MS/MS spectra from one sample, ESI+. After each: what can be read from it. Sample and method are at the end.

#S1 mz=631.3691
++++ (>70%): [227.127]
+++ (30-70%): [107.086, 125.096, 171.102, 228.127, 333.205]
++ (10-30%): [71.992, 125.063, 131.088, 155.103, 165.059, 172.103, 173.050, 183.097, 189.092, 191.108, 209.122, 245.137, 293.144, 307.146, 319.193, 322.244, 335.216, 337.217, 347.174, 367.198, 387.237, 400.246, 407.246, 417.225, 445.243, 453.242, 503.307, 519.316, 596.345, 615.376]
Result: Fragments with one fitting formula: 171.102 C9H15O3+, 125.096 C8H13O+, 107.086 C8H11+. Formula: undetermined. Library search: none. It comes off at 295 s.

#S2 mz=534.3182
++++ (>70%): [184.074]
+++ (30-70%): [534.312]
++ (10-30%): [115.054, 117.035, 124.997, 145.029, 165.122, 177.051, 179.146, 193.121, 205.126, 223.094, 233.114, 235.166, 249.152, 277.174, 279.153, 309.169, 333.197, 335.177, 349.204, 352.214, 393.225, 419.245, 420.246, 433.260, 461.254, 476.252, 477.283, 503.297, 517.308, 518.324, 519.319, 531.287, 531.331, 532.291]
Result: Fragments with one fitting formula: 165.122 C6H17N2O3+, 115.054 C9H7+. Formula: undetermined. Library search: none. It comes off at 282 s.

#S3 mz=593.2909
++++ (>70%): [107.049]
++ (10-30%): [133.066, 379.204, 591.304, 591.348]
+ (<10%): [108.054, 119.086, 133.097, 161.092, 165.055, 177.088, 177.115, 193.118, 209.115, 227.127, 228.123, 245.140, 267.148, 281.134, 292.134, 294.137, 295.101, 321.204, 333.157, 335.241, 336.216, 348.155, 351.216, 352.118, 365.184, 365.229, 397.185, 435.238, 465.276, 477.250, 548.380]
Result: Fragments with one fitting formula: 133.097 C5H13N2O2+, 119.086 C9H11+. Formula: undetermined. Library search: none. It comes off at 273 s.

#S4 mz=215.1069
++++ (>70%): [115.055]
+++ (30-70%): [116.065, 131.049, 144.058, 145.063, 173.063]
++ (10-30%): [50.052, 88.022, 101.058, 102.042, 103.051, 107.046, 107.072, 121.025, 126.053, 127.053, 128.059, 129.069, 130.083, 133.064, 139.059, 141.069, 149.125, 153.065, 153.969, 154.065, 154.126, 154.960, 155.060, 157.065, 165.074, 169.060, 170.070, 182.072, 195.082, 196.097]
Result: The ion is C14H15O2+. A better scan would help confirm this. Some main peaks are unassigned, so the spectrum may be mixed. It comes off at 180 s.

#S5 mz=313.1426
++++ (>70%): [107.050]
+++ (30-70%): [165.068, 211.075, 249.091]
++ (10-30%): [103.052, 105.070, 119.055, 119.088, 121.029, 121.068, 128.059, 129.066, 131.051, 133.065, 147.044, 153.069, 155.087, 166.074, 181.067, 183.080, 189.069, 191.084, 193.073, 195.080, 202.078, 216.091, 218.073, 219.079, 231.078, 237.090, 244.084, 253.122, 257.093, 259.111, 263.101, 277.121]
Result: C19H21O4+; most likely C19H20O4 as [M+H]+. No structure assigned. It comes off at 238 s.

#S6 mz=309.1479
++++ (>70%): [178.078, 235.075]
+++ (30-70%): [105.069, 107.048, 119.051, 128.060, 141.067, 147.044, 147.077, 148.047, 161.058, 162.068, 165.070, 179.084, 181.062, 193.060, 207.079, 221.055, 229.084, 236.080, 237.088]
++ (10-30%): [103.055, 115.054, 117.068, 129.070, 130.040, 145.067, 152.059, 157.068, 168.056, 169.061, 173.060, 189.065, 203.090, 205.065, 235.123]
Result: The ion is C20H21O3+. A better scan would help confirm this. It comes off at 288 s.

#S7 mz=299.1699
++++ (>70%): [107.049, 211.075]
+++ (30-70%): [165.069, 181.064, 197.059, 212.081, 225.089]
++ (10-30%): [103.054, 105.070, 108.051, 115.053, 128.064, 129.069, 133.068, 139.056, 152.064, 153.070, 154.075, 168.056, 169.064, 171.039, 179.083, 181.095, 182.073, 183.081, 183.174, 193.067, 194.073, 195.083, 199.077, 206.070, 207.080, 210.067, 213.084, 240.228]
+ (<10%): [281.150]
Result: Fragments with one fitting formula: 171.039 C6H7N2O4+. Formula: undetermined. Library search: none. It comes off at 275 s.

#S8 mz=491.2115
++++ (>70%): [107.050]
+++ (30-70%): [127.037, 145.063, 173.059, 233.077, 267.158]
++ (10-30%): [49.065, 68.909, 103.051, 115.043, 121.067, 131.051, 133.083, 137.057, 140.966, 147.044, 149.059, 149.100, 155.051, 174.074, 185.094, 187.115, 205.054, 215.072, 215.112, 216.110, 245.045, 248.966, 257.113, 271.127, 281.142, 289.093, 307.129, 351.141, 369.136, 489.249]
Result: Ion formula probably C22H35O12+. A better scan would help confirm this. Some main peaks are unassigned, so the spectrum may be mixed. It comes off at 180 s.

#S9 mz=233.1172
++++ (>70%): [115.053 [C9H7+], 144.058]
+++ (30-70%): [145.064]
++ (10-30%): [127.053 [C10H7+], 128.062 [C10H8+•], 173.058]
+ (<10%): [55.952, 58.916, 70.079, 74.030, 85.053, 91.054 [C7H7+], 93.868, 99.035, 102.045, 103.058, 114.990, 117.035, 117.068, 126.044, 129.068, 131.049 [C9H7O+], 133.068, 147.045 [C9H7O2+ loss of C5H10O], 148.056, 150.042, 153.065, 154.071, 155.045, 155.064, 158.065, 161.063, 174.061, 179.111, 181.065 [C13H9O+ loss of CH8O2], 203.013]
Result: The ion is C14H17O3+. A better scan would help confirm this. It comes off at 178 s.

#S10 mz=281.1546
++++ (>70%): [165.070 [C13H9+], 211.075 [C14H11O2+ loss of C5H10]]
+++ (30-70%): [152.062 [C12H8+•], 153.070 [C12H9+], 178.077 [C14H10+•], 181.065 [C13H9O+], 197.059 [C13H9O2+ loss of C6H12]]
++ (10-30%): [103.053, 115.055 [C9H7+], 128.062 [C10H8+•], 129.069 [C10H9+], 131.049 [C9H7O+], 132.058, 141.070 [C11H9+], 154.077 [C12H10+•], 155.084, 166.073, 168.056 [C12H8O+•], 169.065 [C12H9O+], 179.085 [C14H11+], 182.071, 183.081 [C13H11O+ loss of C6H10O], 189.071, 193.067, 194.073 [C14H10O+•], 195.081 [C14H11O+ loss of C5H10O], 198.064, 199.073, 205.066, 206.072 [C15H10O+•], 207.079 [C15H11O+ loss of C4H10O], 210.067 [C14H10O2+•], 225.091 [C15H13O2+ loss of C4H8]]
+ (<10%): [202.076, 212.077, 221.095 [C16H13O+ loss of C3H8O]]
Result: C19H21O2+; most likely C19H20O2 as [M+H]+. No structure assigned. It comes off at 275 s.
Structure candidates for C19H20O2 [M+H]+, most likely first: Oc1ccc2cc1Oc1ccc(cc1)CCCC=CCC2, p=0.15; 4-O-Methylhonokiol, C=CCc1ccc(O)c(-c2ccc(OC)c(CC=C)c2)c1, p=0.03; other, p=0.82

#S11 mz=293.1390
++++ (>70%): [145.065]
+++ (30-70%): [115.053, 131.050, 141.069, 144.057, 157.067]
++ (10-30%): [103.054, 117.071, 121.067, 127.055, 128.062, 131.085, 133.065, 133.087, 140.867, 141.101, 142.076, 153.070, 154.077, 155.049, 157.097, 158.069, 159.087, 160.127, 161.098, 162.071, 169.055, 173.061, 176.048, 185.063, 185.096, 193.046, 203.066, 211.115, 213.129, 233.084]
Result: C16H21O5+; most likely C16H20O5 as [M+H]+. No structure assigned. It comes off at 179 s.

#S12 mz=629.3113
++++ (>70%): [237.091 [C16H13O2+], 279.139 [C19H19O2+]]
+++ (30-70%): [211.075 [C14H11O2+], 223.073, 261.128 [C19H17O+], 297.149 [C19H21O3+]]
++ (10-30%): [107.048 [C7H7O+], 124.037, 133.067, 151.043, 181.051, 183.080 [C13H11O+], 195.078, 197.059 [C13H9O2+], 199.075 [C13H11O2+], 212.079, 219.081 [C16H11O+], 223.109, 224.082 [C15H12O2+•], 225.088, 233.096 [C17H13O+], 238.096, 239.104, 250.102, 251.108, 251.137, 280.138, 298.156 [C19H22O3+•]]
+ (<10%): [137.061, 187.124, 191.087, 220.084, 241.069 [C11H13O6+], 249.085, 259.113 [C19H15O+], 267.119]
Result: Ion formula probably C38H45O8+. This ion alone may not settle the call. It comes off at 213 s.

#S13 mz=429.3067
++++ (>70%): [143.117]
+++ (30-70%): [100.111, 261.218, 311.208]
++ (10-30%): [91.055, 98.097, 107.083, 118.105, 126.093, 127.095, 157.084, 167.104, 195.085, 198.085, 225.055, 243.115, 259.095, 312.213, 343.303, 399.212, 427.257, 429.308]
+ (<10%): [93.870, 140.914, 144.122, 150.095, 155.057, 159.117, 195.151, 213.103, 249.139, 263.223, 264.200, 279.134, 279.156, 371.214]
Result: Fragments with one fitting formula: 159.117 C12H15+, 98.097 C6H12N+, 91.055 C7H7+. Formula: undetermined. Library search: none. It comes off at 259 s.

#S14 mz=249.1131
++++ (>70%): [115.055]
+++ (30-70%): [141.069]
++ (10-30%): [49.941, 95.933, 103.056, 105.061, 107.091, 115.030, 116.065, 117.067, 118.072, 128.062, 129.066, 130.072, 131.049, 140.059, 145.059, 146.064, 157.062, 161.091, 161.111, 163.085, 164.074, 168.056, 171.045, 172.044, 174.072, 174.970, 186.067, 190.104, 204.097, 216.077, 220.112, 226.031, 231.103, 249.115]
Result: Ion formula probably C14H17O4+. Some main peaks are unassigned, so the spectrum may be mixed. It comes off at 183 s.

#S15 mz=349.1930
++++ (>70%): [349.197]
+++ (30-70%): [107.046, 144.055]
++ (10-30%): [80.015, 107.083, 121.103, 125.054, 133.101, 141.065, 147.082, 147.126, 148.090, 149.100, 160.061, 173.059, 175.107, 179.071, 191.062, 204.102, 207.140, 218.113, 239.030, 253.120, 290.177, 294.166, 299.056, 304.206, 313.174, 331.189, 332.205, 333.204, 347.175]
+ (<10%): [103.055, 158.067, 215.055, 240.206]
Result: Fragments with one fitting formula: 144.055 C8H6N3+, 141.065 C6H9N2O2+, 133.101 C10H13+, 103.055 C8H7+. Formula: undetermined. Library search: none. It comes off at 227 s.

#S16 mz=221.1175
++++ (>70%): [177.091 [C11H13O2+ loss of C2H4O]]
+++ (30-70%): [115.053, 133.064 [C9H9O+ loss of C4H8O2]]
++ (10-30%): [91.054 [C7H7+], 103.055, 116.063 [C9H8+•], 117.067, 119.050 [C8H7O+], 128.060, 130.079 [C10H10+•], 132.057 [C9H8O+•], 134.070, 145.062, 147.043 [C9H7O2+ loss of C4H10O], 161.062, 162.066 [C10H10O2+•]]
+ (<10%): [64.978, 76.060, 102.042, 104.055, 120.055, 121.064 [C8H9O+], 126.042, 131.051, 135.084, 147.080 [C10H11O+ loss of C3H6O2], 149.091, 157.057, 160.052, 164.072, 168.053, 169.035, 177.060, 188.105, 219.199]
Result: C13H17O3+; most likely C13H16O3 as [M+H]+. No structure assigned. It comes off at 203 s.
Structure candidates for C13H16O3 [M+H]+, most likely first: COc1cc(CCC=O)cc2c1OC(C)C2, p=0.21; other, p=0.79

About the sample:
Source given for the study: Homo sapiens
Acquired on: maXis
Preparation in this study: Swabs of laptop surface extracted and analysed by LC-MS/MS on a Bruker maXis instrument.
Study design: Swab samples were collected from a laptop surface and analysed by LC-MS/MS to profile surface chemistry.
This injection: material: laptop surface swab; setting: laptop surface
Data set: laptop v3
Tags: Laptop
